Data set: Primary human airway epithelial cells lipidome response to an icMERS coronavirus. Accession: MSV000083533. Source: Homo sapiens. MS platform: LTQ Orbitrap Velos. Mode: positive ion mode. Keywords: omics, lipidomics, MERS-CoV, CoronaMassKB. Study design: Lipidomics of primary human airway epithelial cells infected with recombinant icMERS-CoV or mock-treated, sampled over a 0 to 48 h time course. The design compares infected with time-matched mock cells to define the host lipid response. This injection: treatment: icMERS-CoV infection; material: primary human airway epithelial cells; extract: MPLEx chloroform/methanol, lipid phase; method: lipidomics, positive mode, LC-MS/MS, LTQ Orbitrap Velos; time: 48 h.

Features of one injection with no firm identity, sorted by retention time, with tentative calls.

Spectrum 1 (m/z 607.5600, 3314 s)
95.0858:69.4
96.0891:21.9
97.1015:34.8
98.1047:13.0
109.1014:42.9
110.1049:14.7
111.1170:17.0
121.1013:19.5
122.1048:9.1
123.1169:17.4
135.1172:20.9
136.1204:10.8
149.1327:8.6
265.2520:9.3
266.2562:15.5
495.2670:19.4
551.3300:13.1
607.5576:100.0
Small ions: 149.1327 C11H17+, 135.1172 C10H15+, 123.1169 C9H15+, 121.1013 C9H13+, 111.1170 C8H15+, 109.1014 C8H13+, 97.1015 C7H13+, 95.0858 C7H11+.

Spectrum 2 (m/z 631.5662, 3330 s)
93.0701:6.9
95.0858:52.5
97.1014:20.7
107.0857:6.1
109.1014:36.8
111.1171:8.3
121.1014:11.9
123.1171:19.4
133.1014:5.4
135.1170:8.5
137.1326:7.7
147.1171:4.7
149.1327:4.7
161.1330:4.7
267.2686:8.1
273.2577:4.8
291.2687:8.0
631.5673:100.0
Likely formula C41H76O5 ([M+H-H2O]+, ion C41H75O4+). Likely class: Glycerolipids.
Peak formulas, by exact mass: 93.0701 C7H9+; 95.0858 C7H11+; 97.1014 C7H13+; 107.0857 C8H11+; 109.1014 C8H13+; 111.1171 C8H15+; 121.1014 C9H13+; 123.1171 C9H15+; 133.1014 C10H13+; 135.1170 C10H15+; 137.1326 C10H17+; 147.1171 C11H15+; 149.1327 C11H17+; 161.1330 C12H17+; 267.2686 C18H35O+; 273.2577 C20H33+; 291.2687 C20H35O+; 631.5673 C41H75O4+ precursor

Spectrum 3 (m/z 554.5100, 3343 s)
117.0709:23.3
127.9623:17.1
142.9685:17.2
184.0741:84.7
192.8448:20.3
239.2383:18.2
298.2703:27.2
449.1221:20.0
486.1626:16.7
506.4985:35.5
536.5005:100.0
Mass differences fit H2O to 536.5005. Small ions: 117.0709 C9H9+.

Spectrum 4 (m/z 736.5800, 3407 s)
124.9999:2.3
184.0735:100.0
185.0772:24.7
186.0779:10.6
Tentatively the lipid PC O-32:0;O (C40H82NO8P, [M+H]+).
Peak formulas, by exact mass: 184.0735 C5H15NO4P+

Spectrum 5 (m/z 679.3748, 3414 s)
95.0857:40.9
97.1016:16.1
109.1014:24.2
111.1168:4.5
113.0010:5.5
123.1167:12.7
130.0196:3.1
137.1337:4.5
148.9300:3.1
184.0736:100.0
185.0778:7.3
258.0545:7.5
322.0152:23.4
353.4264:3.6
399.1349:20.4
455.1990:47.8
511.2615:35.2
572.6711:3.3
Small ions: 123.1167 C9H15+, 109.1014 C8H13+, 97.1016 C7H13+, 95.0857 C7H11+.

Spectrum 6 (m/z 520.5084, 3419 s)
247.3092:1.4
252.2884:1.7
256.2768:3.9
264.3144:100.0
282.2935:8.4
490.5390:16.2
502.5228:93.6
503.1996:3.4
The ion is C34H66NO2+. A better scan would help confirm this. Some main peaks are unassigned, so the spectrum may be mixed.

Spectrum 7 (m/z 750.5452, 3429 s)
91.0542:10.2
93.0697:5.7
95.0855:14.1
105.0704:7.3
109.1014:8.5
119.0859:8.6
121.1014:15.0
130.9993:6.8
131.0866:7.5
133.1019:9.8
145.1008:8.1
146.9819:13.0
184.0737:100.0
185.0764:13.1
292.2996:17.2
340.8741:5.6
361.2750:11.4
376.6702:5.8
Best ion formula, uncertain: C43H77NO7P+.
Peak formulas, by exact mass: 91.0542 C7H7+; 93.0697 C7H9+; 95.0855 C7H11+; 105.0704 C8H9+; 109.1014 C8H13+; 119.0859 C9H11+; 121.1014 C9H13+; 131.0866 C10H11+; 133.1019 C10H13+; 145.1008 C11H13+; 184.0737 C5H15NO4P+; 292.2996 C20H38N+; 361.2750 C23H37O3+

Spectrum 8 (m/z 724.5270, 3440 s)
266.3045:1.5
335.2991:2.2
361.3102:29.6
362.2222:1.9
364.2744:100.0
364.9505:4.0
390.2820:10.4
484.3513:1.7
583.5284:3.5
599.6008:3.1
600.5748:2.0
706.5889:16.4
The ion is C41H75NO7P+. Likely class: Glycerophospholipids. A better scan would help confirm this.
Peak formulas, by exact mass: 361.3102 C24H41O2+; 390.2820 C27H36NO+

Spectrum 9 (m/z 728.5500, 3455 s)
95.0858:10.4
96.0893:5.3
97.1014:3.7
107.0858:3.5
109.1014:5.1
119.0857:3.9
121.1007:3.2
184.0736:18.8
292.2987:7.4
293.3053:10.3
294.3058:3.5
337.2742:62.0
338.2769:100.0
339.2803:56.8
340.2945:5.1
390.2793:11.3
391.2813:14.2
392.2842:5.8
Small ions: 109.1014 C8H13+, 95.0858 C7H11+.

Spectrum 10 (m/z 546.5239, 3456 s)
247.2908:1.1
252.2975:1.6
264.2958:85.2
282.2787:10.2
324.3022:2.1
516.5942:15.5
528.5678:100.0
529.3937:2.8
The ion is C36H68NO2+. A better scan would help confirm this. Some main peaks are unassigned, so the spectrum may be mixed.

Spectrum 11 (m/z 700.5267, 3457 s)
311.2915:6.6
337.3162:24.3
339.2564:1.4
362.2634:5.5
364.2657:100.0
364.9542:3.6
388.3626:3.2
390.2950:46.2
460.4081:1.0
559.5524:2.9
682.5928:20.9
The ion is C39H75NO7P+. Likely class: Glycerophospholipids. A better scan would help confirm this.
Peak formulas, by exact mass: 364.2657 C25H34NO+

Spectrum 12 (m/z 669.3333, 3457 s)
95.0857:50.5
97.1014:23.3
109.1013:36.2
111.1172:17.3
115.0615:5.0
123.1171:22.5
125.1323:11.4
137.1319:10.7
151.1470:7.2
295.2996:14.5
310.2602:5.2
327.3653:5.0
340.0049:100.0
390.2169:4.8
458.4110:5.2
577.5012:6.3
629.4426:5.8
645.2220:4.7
Small ions: 137.1319 C10H17+, 125.1323 C9H17+, 123.1171 C9H15+, 111.1172 C8H15+, 109.1013 C8H13+, 97.1014 C7H13+, 95.0857 C7H11+.

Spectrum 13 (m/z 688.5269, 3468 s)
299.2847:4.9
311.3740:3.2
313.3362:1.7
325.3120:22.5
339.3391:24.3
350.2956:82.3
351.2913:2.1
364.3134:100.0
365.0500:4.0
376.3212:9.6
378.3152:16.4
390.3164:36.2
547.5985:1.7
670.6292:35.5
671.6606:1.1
Best ion formula, uncertain: C38H75NO7P+. A better scan would help confirm this.
Peak formulas, by exact mass: 325.3120 C21H41O2+; 376.3212 C24H42NO2+

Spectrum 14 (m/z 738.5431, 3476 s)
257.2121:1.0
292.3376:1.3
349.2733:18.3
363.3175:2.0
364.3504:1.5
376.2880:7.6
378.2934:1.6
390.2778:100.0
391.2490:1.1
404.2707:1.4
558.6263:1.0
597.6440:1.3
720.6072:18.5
Best ion formula, uncertain: C42H77NO7P+.
Peak formulas, by exact mass: 349.2733 C22H37O3+

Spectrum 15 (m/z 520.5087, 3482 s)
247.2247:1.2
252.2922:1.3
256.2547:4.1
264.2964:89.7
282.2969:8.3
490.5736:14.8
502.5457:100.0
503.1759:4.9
The ion is C34H66NO2+. A better scan would help confirm this. Some main peaks are unassigned, so the spectrum may be mixed.

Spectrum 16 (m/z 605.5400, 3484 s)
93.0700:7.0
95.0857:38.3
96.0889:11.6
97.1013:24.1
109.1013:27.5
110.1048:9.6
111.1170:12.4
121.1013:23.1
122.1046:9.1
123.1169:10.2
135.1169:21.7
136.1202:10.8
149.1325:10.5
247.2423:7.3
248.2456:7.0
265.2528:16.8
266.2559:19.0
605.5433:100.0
Small ions: 149.1325 C11H17+, 135.1169 C10H15+, 123.1169 C9H15+, 121.1013 C9H13+, 111.1170 C8H15+, 109.1013 C8H13+, 97.1013 C7H13+, 95.0857 C7H11+, 93.0700 C7H9+.

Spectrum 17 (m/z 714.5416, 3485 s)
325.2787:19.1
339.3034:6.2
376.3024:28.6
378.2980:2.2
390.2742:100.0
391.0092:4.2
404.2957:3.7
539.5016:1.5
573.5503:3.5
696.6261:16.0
The ion is C40H77NO7P+. A better scan would help confirm this.

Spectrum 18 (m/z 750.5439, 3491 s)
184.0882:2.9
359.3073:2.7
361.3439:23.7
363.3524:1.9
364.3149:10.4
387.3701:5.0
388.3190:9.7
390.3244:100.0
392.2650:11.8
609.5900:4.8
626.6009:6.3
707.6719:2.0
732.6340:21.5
Best ion formula, uncertain: C43H77NO7P+.

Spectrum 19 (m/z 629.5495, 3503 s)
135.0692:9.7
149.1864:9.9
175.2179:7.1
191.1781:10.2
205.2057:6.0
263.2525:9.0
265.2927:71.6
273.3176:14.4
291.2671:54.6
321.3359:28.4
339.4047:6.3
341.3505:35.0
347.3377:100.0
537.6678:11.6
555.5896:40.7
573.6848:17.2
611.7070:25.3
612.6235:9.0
Best ion formula, uncertain: C41H73O4+.

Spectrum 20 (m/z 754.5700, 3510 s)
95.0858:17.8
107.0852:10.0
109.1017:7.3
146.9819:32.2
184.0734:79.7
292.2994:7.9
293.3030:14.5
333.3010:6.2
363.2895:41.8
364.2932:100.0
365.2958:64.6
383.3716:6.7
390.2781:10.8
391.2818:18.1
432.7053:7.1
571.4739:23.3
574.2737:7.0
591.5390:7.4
Small ions: 109.1017 C8H13+, 107.0852 C8H11+, 95.0858 C7H11+.

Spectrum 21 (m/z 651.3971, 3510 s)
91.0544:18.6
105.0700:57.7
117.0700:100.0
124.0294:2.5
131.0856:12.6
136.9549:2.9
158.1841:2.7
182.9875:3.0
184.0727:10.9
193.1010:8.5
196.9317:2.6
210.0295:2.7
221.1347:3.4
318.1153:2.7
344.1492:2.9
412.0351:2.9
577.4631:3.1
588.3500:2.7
Small ions: 131.0856 C10H11+, 117.0700 C9H9+, 105.0700 C8H9+, 91.0544 C7H7+. Possible markers: 91.0544 (benzyl or tropylium).

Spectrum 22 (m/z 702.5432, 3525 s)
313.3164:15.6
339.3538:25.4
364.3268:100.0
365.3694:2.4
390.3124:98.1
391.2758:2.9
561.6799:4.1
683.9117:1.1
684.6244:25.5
The ion is C39H77NO7P+. Likely class: Glycerophospholipids. A better scan would help confirm this.
Peak formulas, by exact mass: 390.3124 C21H45NO3P+

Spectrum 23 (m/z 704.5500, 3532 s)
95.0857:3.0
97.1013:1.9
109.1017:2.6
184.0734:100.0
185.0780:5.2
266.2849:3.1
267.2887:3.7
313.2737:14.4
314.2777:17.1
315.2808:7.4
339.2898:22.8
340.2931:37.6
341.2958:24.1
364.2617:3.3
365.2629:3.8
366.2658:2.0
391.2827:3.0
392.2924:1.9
Best ion formula, uncertain: C39H77NO7P+. The selected precursor is its M+2 isotope peak.

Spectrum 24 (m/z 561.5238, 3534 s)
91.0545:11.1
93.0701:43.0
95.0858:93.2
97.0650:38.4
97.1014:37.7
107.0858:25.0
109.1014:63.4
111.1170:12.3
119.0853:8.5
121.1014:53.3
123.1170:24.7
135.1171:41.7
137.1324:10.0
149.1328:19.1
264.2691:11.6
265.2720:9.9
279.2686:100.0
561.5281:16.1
Likely formula C37H68O3 ([M+H]+, ion C37H69O3+).
Peak formulas, by exact mass: 91.0545 C7H7+; 93.0701 C7H9+; 95.0858 C7H11+; 97.0650 C6H9O+; 97.1014 C7H13+; 107.0858 C8H11+; 109.1014 C8H13+; 111.1170 C8H15+; 119.0853 C9H11+; 121.1014 C9H13+; 123.1170 C9H15+; 135.1171 C10H15+; 137.1324 C10H17+; 149.1328 C11H17+; 279.2686 C19H35O+; 561.5281 C37H69O3+ precursor

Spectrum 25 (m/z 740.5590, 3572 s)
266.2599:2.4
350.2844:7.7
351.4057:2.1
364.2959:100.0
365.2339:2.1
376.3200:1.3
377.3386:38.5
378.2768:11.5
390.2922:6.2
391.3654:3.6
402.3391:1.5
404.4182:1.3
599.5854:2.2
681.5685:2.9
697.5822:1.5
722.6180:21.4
Best ion formula, uncertain: C42H79NO7P+. Likely class: Glycerophospholipids.
Peak formulas, by exact mass: 364.2959 C23H40O3+•; 378.2768 C19H41NO4P+
